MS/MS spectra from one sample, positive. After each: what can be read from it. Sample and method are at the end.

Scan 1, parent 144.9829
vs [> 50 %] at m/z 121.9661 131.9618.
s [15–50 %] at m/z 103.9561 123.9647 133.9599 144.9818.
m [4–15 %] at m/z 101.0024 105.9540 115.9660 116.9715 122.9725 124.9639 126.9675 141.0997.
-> Likely inorganic or metal-containing ion. Elutes at 15.1 min.

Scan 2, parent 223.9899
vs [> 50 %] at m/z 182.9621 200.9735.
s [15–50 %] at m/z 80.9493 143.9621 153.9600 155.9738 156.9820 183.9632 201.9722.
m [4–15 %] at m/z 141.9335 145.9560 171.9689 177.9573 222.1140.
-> Likely inorganic or metal-containing ion. Elutes at 15.7 min.

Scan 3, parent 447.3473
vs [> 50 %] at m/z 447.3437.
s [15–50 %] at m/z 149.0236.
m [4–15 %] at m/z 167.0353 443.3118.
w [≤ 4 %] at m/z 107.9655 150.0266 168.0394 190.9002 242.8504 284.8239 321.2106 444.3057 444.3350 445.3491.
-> Tentative composition C26H48NaO4+. Elutes at 17.2 min.

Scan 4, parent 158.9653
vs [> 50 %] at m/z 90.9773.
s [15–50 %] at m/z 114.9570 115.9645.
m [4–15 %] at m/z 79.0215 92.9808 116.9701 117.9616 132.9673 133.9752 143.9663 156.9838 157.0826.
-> Likely inorganic or metal-containing ion. Elutes at 18.8 min.

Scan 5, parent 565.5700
vs [> 50 %] at m/z 282.2796 [C18H36NO+] 299.3053 [C18H39N2O+] 310.3111 [C20H40NO+] 327.3367 [C20H43N2O+] 565.5655 [C36H73N2O2+ precursor].
s [15–50 %] at m/z 281.2949 [C18H37N2+] 283.2823 300.3080 309.3251 311.3132 328.3401.
-> Likely N-[2-(hexadecanoylamino)ethyl]octadecanamide, CCCCCCCCCCCCCCCCCC(=O)NCCNC(=O)CCCCCCCCCCCCCCC or a close isomer (C36H72N2O2, [M+H]+). Likely class: Fatty Acyls. Elutes at 17.3 min.
Structure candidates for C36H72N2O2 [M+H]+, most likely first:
N-[2-(hexadecanoylamino)ethyl]octadecanamide, CCCCCCCCCCCCCCCCCC(=O)NCCNC(=O)CCCCCCCCCCCCCCC, p=0.73
none of these, p=0.27

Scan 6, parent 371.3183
vs [> 50 %] at m/z 129.0546 [C6H9O3+].
s [15–50 %] at m/z 101.0596 [C5H9O2+] 111.0439 [C6H7O2+] 147.0677.
m [4–15 %] at m/z 130.0591.
-> [M+H]+ of C22H42O4, probably Di(2-ethylhexyl) adipate, CCCCC(CC)COC(=O)CCCCC(=O)OCC(CC)CCCC. Likely class: Fatty Acyls. Elutes at 15.8 min.
Structure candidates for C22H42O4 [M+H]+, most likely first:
Di(2-ethylhexyl) adipate, CCCCC(CC)COC(=O)CCCCC(=O)OCC(CC)CCCC, p=0.73
Dioctyl adipate, CCCCCCCCOC(=O)CCCCC(=O)OCCCCCCCC, p=0.07
none of these, p=0.20

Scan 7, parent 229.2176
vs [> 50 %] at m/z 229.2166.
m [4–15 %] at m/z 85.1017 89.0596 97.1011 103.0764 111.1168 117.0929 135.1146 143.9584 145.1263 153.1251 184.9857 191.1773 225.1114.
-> The ion is C14H29O2+. Elutes at 12.9 min.

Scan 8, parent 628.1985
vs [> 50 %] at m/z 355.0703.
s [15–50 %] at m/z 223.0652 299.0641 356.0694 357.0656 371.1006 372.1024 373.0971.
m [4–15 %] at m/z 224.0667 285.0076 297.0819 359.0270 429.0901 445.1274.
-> Likely siloxane background ion. Elutes at 15.4 min.

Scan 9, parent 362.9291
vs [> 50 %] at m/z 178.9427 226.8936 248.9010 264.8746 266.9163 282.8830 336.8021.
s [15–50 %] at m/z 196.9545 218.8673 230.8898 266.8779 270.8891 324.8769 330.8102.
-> Likely inorganic or metal-containing ion. Elutes at 19.9 min.

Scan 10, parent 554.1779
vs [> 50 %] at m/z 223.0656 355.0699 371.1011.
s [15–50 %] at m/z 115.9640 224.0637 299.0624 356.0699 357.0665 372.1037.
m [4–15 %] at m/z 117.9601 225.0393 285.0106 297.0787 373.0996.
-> Likely siloxane background ion. Elutes at 14.4 min.

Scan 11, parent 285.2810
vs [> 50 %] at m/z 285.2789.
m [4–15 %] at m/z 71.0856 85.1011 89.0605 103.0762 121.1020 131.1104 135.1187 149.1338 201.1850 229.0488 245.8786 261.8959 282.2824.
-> The ion is C18H37O2+. Elutes at 15.3 min.

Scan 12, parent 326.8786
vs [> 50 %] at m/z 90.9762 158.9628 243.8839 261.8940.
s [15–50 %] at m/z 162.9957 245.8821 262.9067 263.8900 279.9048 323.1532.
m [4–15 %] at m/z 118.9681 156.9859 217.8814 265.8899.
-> Likely inorganic or metal-containing ion. Elutes at 18.9 min.

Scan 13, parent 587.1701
vs [> 50 %] at m/z 305.0800 587.1699 [C34H28NaO8+ precursor].
m [4–15 %] at m/z 229.0522 291.1046 306.0813 307.0913 319.0979 [C20H15O4+].
w [≤ 4 %] at m/z 152.9515.
-> The ion is C34H28NaO8+. This scan alone may not settle the call. Elutes at 12.7 min.

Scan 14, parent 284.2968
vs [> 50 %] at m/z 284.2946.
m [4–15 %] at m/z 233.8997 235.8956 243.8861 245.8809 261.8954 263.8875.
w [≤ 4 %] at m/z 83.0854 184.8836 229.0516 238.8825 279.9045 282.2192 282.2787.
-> Tentative composition C18H38NO+. Elutes at 16.0 min.

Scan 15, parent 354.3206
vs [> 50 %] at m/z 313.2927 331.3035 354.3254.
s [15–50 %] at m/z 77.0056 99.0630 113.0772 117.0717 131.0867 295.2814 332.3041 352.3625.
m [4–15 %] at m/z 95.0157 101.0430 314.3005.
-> Unassigned. Elutes at 15.6 min.

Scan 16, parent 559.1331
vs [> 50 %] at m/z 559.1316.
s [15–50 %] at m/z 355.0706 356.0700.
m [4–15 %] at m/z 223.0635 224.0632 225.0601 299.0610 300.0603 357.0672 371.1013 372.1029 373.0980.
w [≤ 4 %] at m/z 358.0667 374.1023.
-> Likely siloxane background ion. Elutes at 14.3 min.

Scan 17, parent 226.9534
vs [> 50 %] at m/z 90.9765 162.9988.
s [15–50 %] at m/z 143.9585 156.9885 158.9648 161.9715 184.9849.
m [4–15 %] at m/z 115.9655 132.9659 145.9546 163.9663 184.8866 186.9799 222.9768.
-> Likely inorganic or metal-containing ion. Elutes at 19.8 min.

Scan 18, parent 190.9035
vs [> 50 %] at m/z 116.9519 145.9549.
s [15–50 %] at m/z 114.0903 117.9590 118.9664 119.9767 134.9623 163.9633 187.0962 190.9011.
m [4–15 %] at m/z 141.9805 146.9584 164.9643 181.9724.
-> Likely inorganic or metal-containing ion. Elutes at 17.6 min.

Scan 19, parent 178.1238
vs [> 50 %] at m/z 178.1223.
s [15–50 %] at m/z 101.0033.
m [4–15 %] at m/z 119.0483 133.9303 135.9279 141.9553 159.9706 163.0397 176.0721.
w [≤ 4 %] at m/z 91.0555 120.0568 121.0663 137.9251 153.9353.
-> Tentative composition C11H16NO+. This scan alone may not settle the call. Elutes at 13.5 min.

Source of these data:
MS platform: Maxis II HD Bruker q-TOF
This injection: material: NIH natural products library plate 15; method: filtering window 9 Da
Data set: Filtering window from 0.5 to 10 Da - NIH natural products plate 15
Tags: Spectral libraries, Filtering windows, NIH
MassIVE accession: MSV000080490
